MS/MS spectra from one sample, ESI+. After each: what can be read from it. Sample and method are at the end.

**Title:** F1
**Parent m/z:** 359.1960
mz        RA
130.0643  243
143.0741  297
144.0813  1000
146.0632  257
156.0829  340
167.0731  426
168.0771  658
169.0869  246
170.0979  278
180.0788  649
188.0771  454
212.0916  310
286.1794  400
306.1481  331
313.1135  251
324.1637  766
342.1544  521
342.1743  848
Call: Low-mass fragments fit 170.0979 C12H12N+, 144.0813 C10H10N+. Retention 15.0 min.

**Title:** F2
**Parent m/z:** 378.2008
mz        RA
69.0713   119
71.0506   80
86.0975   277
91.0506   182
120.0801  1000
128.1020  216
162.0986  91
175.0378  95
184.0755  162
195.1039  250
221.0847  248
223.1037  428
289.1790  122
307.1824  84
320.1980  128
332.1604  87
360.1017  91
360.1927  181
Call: Mass differences fit H2O to 360.1927. Low-mass fragments fit 86.0975 C5H12N+. Retention 15.0 min.

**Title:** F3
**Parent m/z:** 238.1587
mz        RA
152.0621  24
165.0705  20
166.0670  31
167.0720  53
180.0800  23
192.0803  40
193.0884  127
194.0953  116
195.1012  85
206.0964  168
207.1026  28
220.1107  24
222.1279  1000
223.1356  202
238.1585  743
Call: Likely formula C17H19N ([M+H]+, ion C17H20N+). Retention 15.0 min.
Fragment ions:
- 222.1279 C16H16N+ loss of CH4
- 223.1356 C16H17N+•
- 238.1585 C17H20N+ (precursor)

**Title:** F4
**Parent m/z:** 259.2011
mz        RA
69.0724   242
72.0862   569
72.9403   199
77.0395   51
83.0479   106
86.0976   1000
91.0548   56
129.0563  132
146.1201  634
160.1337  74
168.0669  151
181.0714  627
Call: Low-mass fragments fit 86.0976 C5H12N+. Possible markers: 86.0976 (leucine or isoleucine immonium). Retention 15.0 min.

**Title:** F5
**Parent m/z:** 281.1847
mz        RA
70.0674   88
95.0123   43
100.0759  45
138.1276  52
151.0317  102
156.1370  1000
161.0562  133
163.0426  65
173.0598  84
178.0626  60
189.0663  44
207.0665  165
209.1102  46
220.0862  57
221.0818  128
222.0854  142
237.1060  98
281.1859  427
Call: Ion formula probably C15H25N2O3+. A better scan would help confirm this. Retention 15.0 min.

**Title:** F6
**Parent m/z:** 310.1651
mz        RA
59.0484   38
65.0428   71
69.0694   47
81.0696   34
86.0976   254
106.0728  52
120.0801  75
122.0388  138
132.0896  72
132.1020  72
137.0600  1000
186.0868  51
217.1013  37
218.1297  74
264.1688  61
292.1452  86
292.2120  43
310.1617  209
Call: Ion formula probably C16H24NO5+. Retention 15.0 min.
Fragment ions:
- 69.0694 C5H9+
- 86.0976 C5H12N+
- 120.0801 C8H10N+
- 132.1020 C6H14NO2+
- 137.0600 C8H9O2+

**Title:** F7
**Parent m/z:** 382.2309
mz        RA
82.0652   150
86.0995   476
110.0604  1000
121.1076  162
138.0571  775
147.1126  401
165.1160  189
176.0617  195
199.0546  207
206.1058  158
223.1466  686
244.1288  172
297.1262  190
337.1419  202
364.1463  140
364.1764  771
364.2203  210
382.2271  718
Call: Mass differences fit H2O to 364.2203. Low-mass fragments fit 147.1126 C6H15N2O2+, 82.0652 C5H8N+. Retention 15.0 min.

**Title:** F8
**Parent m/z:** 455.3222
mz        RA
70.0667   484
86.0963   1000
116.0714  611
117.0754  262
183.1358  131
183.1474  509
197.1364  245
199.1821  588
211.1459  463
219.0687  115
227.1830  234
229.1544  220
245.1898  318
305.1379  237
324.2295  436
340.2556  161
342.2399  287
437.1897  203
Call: Ion formula probably C23H43N4O5+. Retention 15.0 min.
Fragment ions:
- 86.0963 C5H12N+
- 116.0714 C5H10NO2+
- 199.1821 C11H23N2O+
- 211.1459 C11H19N2O2+
- 219.0687 C15H9NO+•
- 229.1544 C11H21N2O3+
- 245.1898 C17H25O+
- 324.2295 C17H30N3O3+
- 342.2399 C17H32N3O4+
Possible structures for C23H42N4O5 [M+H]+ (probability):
- 19% Ile-Ile-Ile-Pro, CCC(C)C(N)C(=O)NC(C(=O)NC(C(=O)N1CCCC1C(=O)O)C(C)CC)C(C)CC
- 4% CC(C)CC(N)C(=O)NC(CC(C)C)C(=O)NC(CC(C)C)C(=O)N1CCCC1C(=O)O
- 77% not listed

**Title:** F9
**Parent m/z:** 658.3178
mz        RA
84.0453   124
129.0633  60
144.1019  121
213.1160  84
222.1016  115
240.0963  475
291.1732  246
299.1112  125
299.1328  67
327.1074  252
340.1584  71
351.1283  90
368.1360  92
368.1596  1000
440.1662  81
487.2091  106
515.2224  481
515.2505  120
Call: Low-mass fragments fit 84.0453 C4H6NO+. Retention 15.0 min.

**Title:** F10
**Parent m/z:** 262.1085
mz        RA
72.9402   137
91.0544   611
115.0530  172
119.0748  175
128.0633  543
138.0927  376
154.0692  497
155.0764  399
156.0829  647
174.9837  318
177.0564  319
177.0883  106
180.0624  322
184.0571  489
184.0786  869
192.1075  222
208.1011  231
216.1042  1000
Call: Mass differences fit CH2O2 to 216.1042. Low-mass fragments fit 138.0927 C8H12NO+, 91.0544 C7H7+. Possible markers: 91.0544 (benzyl or tropylium). Retention 15.0 min.

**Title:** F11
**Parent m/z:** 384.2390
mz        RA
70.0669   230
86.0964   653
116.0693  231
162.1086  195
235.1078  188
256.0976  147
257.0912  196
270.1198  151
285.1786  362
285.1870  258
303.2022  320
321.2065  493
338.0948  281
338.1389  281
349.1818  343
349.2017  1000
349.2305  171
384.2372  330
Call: Mass differences fit H2O + NH3 to 349.2017. Low-mass fragments fit 86.0964 C5H12N+. Possible markers: 86.0964 (leucine or isoleucine immonium). Retention 15.0 min.

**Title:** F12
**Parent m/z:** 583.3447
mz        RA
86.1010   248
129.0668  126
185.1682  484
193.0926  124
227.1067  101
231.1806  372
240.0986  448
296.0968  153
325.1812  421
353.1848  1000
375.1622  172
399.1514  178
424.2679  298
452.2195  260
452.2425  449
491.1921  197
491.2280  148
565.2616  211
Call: Ion formula probably C27H47N6O8+. Retention 15.0 min.
Fragment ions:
- 129.0668 C5H9N2O2+
- 193.0926 C5H13N4O4+
- 227.1067 C15H15O2+
- 231.1806 C10H23N4O2+
- 240.0986 C10H14N3O4+
- 375.1622 C13H23N6O7+
- 399.1514 C16H23N4O8+
- 452.2195 C22H32N2O8+•

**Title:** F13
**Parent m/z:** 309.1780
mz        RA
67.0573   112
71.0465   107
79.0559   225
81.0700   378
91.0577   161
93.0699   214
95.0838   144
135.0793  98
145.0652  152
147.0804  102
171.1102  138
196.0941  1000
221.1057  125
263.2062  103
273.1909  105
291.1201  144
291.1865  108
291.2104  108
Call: Low-mass fragments fit 93.0699 C7H9+, 81.0700 C6H9+. Retention 15.0 min.

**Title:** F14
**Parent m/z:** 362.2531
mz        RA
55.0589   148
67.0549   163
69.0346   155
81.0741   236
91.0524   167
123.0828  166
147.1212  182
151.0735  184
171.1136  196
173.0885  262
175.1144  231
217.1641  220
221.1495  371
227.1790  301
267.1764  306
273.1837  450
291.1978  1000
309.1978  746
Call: Likely formula C18H32O6 ([M+NH4]+, ion C18H36NO6+). Much of the strong signal is not assigned to this ion. Retention 15.0 min.

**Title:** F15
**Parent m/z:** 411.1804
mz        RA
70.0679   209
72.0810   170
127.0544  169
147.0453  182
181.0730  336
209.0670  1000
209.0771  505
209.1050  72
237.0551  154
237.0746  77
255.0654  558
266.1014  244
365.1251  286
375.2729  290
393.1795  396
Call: Low-mass fragments fit 127.0544 C10H7+, 72.0810 C4H10N+. Retention 15.0 min.

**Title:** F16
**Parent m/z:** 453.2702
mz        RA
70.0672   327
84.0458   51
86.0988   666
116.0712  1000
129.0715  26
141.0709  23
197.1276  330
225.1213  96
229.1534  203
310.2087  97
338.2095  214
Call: Likely formula C22H36N4O6 ([M+H]+, ion C22H37N4O6+). Retention 15.0 min.
Fragment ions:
- 116.0712 C5H10NO2+
- 197.1276 C10H17N2O2+
- 338.2095 C17H28N3O4+

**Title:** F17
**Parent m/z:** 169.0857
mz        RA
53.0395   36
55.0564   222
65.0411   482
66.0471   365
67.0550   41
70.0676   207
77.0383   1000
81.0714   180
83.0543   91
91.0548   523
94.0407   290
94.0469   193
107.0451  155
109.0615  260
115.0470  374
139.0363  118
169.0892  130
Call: Likely formula C9H12O3 ([M+H]+, ion C9H13O3+). Retention 15.0 min.

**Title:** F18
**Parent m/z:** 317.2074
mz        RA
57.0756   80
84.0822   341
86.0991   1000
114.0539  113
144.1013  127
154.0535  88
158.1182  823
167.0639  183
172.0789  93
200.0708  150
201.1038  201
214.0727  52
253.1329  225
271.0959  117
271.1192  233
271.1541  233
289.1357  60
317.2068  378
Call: Likely formula C15H28N2O5 ([M+H]+, ion C15H29N2O5+). Class: Carboxylic acids and derivatives. A better scan would help confirm this. Retention 15.0 min.
Fragment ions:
- 84.0822 C5H10N+
- 144.1013 C7H14NO2+
- 158.1182 C8H16NO2+
- 201.1038 C12H13N2O+
- 253.1329 C13H19NO4+•
- 271.1541 C14H23O5+ loss of CH6N2
- 317.2068 C15H29N2O5+ (precursor)

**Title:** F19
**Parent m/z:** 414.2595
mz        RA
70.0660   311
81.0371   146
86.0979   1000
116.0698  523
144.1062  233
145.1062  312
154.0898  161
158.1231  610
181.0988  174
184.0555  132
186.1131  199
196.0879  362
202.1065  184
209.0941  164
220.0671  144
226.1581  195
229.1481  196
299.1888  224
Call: Low-mass fragments fit 116.0698 C5H10NO2+, 70.0660 C4H8N+. Possible markers: 70.0660 (proline immonium). Retention 15.0 min.

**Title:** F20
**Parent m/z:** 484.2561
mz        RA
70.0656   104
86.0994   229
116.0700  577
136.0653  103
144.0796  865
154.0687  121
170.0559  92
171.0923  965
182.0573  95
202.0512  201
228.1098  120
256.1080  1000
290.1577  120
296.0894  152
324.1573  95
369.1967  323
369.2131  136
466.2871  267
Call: Low-mass fragments fit 170.0559 C6H8N3O3+, 116.0700 C5H10NO2+, 70.0656 C4H8N+. Retention 15.0 min.

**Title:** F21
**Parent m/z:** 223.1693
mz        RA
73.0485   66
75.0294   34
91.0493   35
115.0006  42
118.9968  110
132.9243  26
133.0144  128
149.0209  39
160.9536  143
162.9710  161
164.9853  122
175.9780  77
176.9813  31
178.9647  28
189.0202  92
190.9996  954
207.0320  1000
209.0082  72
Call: Ion formula probably C14H23O2+. This spectrum alone may not be enough to confirm it. Much of the strong signal is not assigned to this ion. Retention 15.0 min.

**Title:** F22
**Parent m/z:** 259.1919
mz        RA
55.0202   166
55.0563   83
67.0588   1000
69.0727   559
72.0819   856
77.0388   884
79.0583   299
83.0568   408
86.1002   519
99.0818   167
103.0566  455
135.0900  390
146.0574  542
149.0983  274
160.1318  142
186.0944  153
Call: Low-mass fragments fit 99.0818 C6H11O+, 72.0819 C4H10N+. Retention 15.0 min.

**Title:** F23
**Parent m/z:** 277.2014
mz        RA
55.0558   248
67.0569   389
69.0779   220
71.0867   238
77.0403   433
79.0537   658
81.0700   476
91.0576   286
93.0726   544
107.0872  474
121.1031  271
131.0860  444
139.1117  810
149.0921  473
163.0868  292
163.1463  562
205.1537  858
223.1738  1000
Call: Low-mass fragments fit 71.0867 C5H11+. Retention 15.0 min.

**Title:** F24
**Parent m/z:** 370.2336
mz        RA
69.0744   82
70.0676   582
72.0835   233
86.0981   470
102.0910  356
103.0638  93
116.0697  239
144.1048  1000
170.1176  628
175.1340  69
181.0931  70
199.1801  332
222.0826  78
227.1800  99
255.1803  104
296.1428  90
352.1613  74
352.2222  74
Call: Ion formula probably C18H32N3O5+. Retention 15.0 min.

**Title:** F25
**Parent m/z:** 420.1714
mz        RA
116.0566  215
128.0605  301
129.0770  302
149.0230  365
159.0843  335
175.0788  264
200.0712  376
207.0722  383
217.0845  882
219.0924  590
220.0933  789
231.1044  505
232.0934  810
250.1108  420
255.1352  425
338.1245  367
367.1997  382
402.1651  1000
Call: [M+H]+ of C21H23F2N3O4; best candidate, uncertain: Acorafloxacin, COc1c(N2CCCC(=C(F)CN)C2)c(F)cc2c(=O)c(C(=O)O)cn(C3CC3)c12. Class: Quinolines and derivatives. Retention 15.0 min.
Fragment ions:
- 149.0230 C8H5O3+
- 175.0788 C11H10FN+•
- 207.0722 C11H9F2N2+
- 217.0845 C11H11N3O2+•
- 220.0933 C13H12F2N+
- 231.1044 C11H16FO4+
- 232.0934 C14H12F2N+
- 255.1352 C12H19N2O4+
- 402.1651 C21H22F2N3O3+ loss of H2O
Possible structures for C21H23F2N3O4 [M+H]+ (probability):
- 62% Acorafloxacin, COc1c(N2CCCC(=C(F)CN)C2)c(F)cc2c(=O)c(C(=O)O)cn(C3CC3)c12
- 38% not listed

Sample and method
Source given for the study: vinegar
Instrument: Agilent 5977B,  TripleTOF5600
Material: commercial vinegar
Project: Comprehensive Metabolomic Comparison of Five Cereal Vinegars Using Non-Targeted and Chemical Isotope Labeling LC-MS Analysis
